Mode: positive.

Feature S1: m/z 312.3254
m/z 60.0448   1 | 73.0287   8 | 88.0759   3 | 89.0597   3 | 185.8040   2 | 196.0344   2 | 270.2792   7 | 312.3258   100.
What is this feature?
Neutral losses: C3H6 to 270.2792. Main product ions: 270.2792 C17H36NO+, 88.0759 C4H10NO+, 60.0448 C2H6NO+. Tentative composition C20H42NO+. Retention time: 5.9 min.

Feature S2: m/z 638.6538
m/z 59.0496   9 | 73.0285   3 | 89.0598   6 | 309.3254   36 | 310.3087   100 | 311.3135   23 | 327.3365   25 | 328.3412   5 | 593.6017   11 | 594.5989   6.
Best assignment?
By mass alone: 89.0598 C4H9O2+, 59.0496 C3H7O+. Formula candidates: C40H84N3O2+ (72% of fragment height). Retention time: 5.8 min.

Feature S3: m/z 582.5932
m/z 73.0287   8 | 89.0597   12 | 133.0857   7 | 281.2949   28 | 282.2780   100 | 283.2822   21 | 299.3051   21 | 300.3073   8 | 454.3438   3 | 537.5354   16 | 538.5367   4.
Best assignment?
Neutral losses: C2H7N to 537.5354. Main product ions: 537.5354 C34H69N2O2+, 299.3051 C18H39N2O+, 282.2780 C18H36NO+, 281.2949 C18H37N2+. Tentative composition C36H76N3O2+. Confidence 0.58. Retention time: 5.8 min.
Candidates for C36H72N2O2 [M+NH4]+, with the chance of each: N-[2-(hexadecanoylamino)ethyl]octadecanamide, CCCCCCCCCCCCCCCCCC(=O)NCCNC(=O)CCCCCCCCCCCCCCC 16%; none of these 84%

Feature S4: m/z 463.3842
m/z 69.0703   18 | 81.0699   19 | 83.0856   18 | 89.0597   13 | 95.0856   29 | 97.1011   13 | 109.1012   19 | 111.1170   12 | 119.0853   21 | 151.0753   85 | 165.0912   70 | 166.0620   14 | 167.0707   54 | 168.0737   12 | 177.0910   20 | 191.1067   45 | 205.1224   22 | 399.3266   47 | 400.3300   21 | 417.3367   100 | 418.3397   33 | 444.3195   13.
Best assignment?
By mass alone: 119.0853 C9H11+, 109.1012 C8H13+, 97.1011 C7H13+, 95.0856 C7H11+, 89.0597 C4H9O2+, 83.0856 C6H11+, 81.0699 C6H9+, 69.0703 C5H9+. Retention time: 5.9 min.

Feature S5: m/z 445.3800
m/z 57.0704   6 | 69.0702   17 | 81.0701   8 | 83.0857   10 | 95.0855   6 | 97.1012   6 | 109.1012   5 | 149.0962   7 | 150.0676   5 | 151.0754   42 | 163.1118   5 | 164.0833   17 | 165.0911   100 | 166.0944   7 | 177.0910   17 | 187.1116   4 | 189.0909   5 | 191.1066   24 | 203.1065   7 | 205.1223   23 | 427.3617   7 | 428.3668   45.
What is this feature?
By mass alone: 109.1012 C8H13+, 97.1012 C7H13+, 95.0855 C7H11+, 83.0857 C6H11+, 81.0701 C6H9+, 69.0702 C5H9+, 57.0704 C4H9+. Retention time: 5.9 min.

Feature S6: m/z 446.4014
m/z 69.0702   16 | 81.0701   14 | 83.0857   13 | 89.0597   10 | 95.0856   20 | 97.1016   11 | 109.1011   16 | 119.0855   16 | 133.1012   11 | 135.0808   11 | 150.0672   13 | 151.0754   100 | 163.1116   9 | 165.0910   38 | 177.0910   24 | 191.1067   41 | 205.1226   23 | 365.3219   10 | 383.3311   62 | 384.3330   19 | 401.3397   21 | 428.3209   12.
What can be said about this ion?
By mass alone: 133.1012 C10H13+, 119.0855 C9H11+, 109.1011 C8H13+, 97.1016 C7H13+, 95.0856 C7H11+, 83.0857 C6H11+, 81.0701 C6H9+, 69.0702 C5H9+. Formula candidates: C29H52NO2+ (92% of fragment height). Retention time: 5.8 min.

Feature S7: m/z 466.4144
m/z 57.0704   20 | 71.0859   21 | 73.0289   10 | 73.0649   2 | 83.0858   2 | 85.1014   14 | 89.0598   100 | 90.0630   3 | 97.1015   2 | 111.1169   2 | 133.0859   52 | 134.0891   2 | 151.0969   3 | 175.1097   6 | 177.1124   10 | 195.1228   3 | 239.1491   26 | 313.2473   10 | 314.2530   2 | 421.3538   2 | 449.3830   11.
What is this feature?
By mass alone: 89.0598 C4H9O2+, 85.1014 C6H13+, 73.0289 C3H5O2+, 71.0859 C5H11+, 57.0704 C4H9+. Often a marker: 89.0598 (polyethylene glycol unit); isomers are possible. Retention time: 5.8 min.

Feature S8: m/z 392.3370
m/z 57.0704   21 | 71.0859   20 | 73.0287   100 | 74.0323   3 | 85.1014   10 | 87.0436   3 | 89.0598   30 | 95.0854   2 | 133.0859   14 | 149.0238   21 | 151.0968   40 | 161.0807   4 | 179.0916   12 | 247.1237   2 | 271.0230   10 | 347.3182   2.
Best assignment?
Main product ions: 151.0968 C6H15O4+, 73.0287 C3H5O2+. C21H46NO5+; most likely C21H42O5 as [M+NH4]+. No structure assigned. Confidence 0.73. Retention time: 5.8 min.
Candidates for C21H42O5 [M+NH4]+, with the chance of each: CCCCCCCCCCCCCCOCCOCCOCCOC=O (in silico) 17%; none of these 83%

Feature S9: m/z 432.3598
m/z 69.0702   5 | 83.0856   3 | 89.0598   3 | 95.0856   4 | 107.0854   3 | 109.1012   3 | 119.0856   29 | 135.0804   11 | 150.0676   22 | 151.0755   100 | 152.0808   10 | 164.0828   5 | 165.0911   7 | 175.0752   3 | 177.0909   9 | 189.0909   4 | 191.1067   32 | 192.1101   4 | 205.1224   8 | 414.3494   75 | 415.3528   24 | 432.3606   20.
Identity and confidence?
Neutral losses: H2O to 414.3494. Formula candidates: C26H46N3O2+ (86% of fragment height). Top candidate: [M+H]+ of C26H45N3O2. Under C26H46N3O2+: assigned ions: 414.3494 C26H44N3O+, 191.1067 C12H15O2+, 151.0755 C9H11O2+. Retention time: 5.8 min.

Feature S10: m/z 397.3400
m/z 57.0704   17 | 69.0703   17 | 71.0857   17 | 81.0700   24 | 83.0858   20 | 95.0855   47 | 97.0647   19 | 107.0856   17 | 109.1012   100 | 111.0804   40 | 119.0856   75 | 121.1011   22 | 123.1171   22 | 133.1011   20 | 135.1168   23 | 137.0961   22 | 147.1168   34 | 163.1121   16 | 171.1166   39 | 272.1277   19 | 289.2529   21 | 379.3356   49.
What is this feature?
By mass alone: 171.1166 C13H15+, 147.1168 C11H15+, 135.1168 C10H15+, 123.1171 C9H15+, 119.0856 C9H11+, 109.1012 C8H13+, 95.0855 C7H11+, 81.0700 C6H9+. Retention time: 5.9 min.

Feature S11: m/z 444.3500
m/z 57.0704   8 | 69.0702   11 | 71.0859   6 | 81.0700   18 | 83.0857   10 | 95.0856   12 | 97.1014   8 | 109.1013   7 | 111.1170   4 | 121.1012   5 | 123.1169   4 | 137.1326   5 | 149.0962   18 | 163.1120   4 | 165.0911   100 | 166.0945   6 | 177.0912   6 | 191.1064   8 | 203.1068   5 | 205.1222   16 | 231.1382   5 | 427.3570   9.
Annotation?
By mass alone: 109.1013 C8H13+, 97.1014 C7H13+, 95.0856 C7H11+, 83.0857 C6H11+, 81.0700 C6H9+, 71.0859 C5H11+, 69.0702 C5H9+, 57.0704 C4H9+. Formula candidates: C25H50NO3S+ (91% of fragment height); C28H46NO3+ (91% of fragment height). Top candidate: [M+H]+ of C25H49NO3S. Retention time: 5.8 min.

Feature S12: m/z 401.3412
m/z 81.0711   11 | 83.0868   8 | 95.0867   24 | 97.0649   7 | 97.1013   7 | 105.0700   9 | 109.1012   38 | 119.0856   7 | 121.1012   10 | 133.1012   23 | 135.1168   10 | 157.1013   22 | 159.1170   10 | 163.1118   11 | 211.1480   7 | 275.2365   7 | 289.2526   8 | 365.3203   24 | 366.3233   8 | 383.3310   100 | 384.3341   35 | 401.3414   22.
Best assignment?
Neutral losses: H2O to 383.3310, 2 H2O to 365.3203. Fragment formulas: 383.3310 C27H43O+, 365.3203 C27H41+, 133.1012 C10H13+, 109.1012 C8H13+. C27H45O2+; most likely C27H44O2 as [M+H]+. No structure assigned. Confidence 0.87. Retention time: 5.8 min.
Candidates for C27H44O2 [M+H]+, with the chance of each: CC(C)CCCC(C)C1CCC2C3C(=O)CC4CCC=C(O)C4(C)C3CCC12C 7%; Colestolone, CC(C)CCCC(C)C1CC(=O)C2=C3CCC4CC(O)CCC4(C)C3CCC21C 6%; 7-Oxocholesterol, CC(C)CCCC(C)C1CCC2C3C(=O)C=C4CC(O)CCC4(C)C3CCC12C 5%; none of these 82%

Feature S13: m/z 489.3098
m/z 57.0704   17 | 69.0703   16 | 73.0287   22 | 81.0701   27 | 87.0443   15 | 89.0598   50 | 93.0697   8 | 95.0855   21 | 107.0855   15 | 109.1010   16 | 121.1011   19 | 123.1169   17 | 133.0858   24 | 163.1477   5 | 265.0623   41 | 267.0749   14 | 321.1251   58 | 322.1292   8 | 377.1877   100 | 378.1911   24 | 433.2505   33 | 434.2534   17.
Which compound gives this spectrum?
C29H46O4P+; most likely C29H45O4P as [M+H]+. No structure assigned. A better scan would help confirm this. Confidence 0.82. Retention time: 5.8 min.
Candidates for C29H45O4P [M+H]+, with the chance of each: bis(2,4-ditert-butylphenyl) methyl phosphate, COP(=O)(Oc1ccc(C(C)(C)C)cc1C(C)(C)C)Oc1ccc(C(C)(C)C)cc1C(C)(C)C 30%; Cc1cc(C(C)(C)C)c(OP(=O)(O)Oc2ccc(C(C)(C)C)cc2C(C)(C)C)c(C(C)(C)C)c1 (in silico) 7%; none of these 63%

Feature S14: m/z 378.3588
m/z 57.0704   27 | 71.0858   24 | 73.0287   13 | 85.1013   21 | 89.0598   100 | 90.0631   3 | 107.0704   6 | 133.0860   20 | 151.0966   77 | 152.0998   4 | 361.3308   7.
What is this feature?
Main product ions: 151.0966 C6H15O4+, 85.1013 C6H13+, 71.0858 C5H11+, 57.0704 C4H9+. [M+NH4]+ of C21H44O4; probably 2-[2-(2-pentadecoxyethoxy)ethoxy]ethanol, CCCCCCCCCCCCCCCOCCOCCOCCO or a near isomer. Confidence 0.70. Retention time: 5.8 min.
Candidates for C21H44O4 [M+NH4]+, with the chance of each: 2-[2-(2-pentadecoxyethoxy)ethoxy]ethanol, CCCCCCCCCCCCCCCOCCOCCOCCO 70%; none of these 30%

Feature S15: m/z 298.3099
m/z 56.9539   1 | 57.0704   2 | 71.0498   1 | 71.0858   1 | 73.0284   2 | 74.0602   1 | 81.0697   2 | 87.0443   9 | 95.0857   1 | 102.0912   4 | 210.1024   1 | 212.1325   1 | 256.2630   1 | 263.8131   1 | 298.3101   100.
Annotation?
Neutral losses: C3H6 to 256.2630. Fragment formulas: 102.0912 C5H12NO+, 81.0697 C6H9+, 57.0704 C4H9+. C19H40NO+; most likely C19H39NO as [M+H]+. No structure assigned. Confidence 0.93. Retention time: 5.9 min.

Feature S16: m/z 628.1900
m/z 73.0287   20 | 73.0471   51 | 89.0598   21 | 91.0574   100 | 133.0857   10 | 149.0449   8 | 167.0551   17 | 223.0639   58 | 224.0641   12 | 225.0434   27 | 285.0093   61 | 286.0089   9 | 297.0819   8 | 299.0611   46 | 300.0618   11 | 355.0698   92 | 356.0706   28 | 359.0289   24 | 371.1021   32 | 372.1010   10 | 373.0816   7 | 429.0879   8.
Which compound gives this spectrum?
Likely siloxane background ion. Confidence 0.95. Retention time: 5.8 min.

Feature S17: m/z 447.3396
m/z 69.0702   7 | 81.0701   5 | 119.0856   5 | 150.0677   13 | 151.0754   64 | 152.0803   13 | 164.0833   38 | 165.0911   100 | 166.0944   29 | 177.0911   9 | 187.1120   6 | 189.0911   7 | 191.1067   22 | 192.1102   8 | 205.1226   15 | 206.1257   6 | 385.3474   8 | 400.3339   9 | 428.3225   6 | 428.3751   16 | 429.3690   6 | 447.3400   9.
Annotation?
By mass alone: 119.0856 C9H11+, 81.0701 C6H9+, 69.0702 C5H9+. Retention time: 5.9 min.

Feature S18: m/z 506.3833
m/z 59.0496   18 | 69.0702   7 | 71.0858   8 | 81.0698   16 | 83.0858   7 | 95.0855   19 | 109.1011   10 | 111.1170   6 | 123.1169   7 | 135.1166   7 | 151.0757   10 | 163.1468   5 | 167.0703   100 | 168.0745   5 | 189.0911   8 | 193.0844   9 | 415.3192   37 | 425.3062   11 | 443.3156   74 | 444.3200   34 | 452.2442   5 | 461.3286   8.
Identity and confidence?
Neutral losses: C3H9NO2 to 415.3192. Peaks explained: 443.3156 C28H43O4+, 167.0703 C9H11O3+. Tentative composition C30H52NO5+. Confidence 0.78. Retention time: 5.9 min.

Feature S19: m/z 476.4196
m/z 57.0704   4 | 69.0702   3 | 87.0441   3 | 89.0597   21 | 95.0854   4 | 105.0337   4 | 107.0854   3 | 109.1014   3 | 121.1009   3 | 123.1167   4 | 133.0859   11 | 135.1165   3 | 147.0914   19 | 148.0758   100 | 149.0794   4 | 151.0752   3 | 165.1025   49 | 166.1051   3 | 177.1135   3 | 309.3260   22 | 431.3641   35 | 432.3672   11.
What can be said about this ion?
Neutral losses: C2H7N to 431.3641. Peaks explained: 431.3641 C27H47N2O2+, 309.3260 C20H41N2+, 165.1025 C9H13N2O+, 148.0758 C9H10NO+, 147.0914 C9H11N2+, 95.0854 C7H11+. C29H54N3O2+; most likely C29H50N2O2 as [M+NH4]+. No structure assigned. Confidence 0.79. Retention time: 5.9 min.
Candidates for C29H50N2O2 [M+NH4]+, with the chance of each: CCCCCCCCCCCCCCCCCCCC(=O)NCCNC(=O)c1ccccc1 (in silico) 22%; none of these 78%

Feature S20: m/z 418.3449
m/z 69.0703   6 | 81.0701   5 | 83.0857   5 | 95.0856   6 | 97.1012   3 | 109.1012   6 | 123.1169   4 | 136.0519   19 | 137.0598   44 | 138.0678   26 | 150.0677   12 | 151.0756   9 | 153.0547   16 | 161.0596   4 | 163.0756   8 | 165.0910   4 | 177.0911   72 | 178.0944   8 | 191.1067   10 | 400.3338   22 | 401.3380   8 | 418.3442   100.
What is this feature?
Neutral losses: H2O to 400.3338. By mass alone: 109.1012 C8H13+, 95.0856 C7H11+, 83.0857 C6H11+, 81.0701 C6H9+, 69.0703 C5H9+. Formula candidates: C23H49NO3P+ (92% of fragment height). Retention time: 5.8 min.

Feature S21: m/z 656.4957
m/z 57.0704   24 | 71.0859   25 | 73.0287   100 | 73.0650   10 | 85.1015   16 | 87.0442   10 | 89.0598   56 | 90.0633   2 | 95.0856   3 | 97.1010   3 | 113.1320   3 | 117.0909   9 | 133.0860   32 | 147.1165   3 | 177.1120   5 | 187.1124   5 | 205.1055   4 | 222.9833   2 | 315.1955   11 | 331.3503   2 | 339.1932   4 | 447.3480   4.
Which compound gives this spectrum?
C33H70NO11+; most likely C33H66O11 as [M+NH4]+. No structure assigned. A better scan would help confirm this. Confidence 0.83. Retention time: 5.8 min.
Candidates for C33H66O11 [M+NH4]+, with the chance of each: CCCCCCCCCCCCCOCCOCCOCCOCCOCCOCCOCCOCCOCCC(=O)OC 4%; CCCCCCCCCCCCCOCCOCCOCCOCCOCCOCCOCCOCCOCCOC(C)=O 4%; CCCCCCCCCCOCCOCCOCCOCCOCCOCCOCCOCCOCCC(=O)OC(C)(C)C 3%; none of these 89%

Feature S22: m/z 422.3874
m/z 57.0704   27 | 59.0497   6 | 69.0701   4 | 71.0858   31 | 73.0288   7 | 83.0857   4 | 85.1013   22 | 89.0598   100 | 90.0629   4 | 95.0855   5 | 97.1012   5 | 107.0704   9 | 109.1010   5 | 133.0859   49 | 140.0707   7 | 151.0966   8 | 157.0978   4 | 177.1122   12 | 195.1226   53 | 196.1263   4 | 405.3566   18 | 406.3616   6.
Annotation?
Assigned ions: 405.3566 C23H49O5+, 195.1226 C8H19O5+, 107.0704 C4H11O3+, 85.1013 C6H13+, 71.0858 C5H11+, 57.0704 C4H9+. Tentatively 2-[2-[2-(2-pentadecoxyethoxy)ethoxy]ethoxy]ethanol, CCCCCCCCCCCCCCCOCCOCCOCCOCCO or a related isomer (C23H48O5, [M+NH4]+). Confidence 0.69. Retention time: 5.8 min.
Candidates for C23H48O5 [M+NH4]+, with the chance of each: 2-[2-[2-(2-pentadecoxyethoxy)ethoxy]ethoxy]ethanol, CCCCCCCCCCCCCCCOCCOCCOCCOCCO 69%; none of these 31%

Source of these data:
Sample origin: Rattus norvegicus
Acquired on: Q Exactive
Preparation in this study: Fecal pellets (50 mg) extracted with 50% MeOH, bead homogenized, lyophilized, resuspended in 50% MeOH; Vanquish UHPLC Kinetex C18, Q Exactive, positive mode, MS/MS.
Sample: material: feces
Project: ONR RatStudy
MassIVE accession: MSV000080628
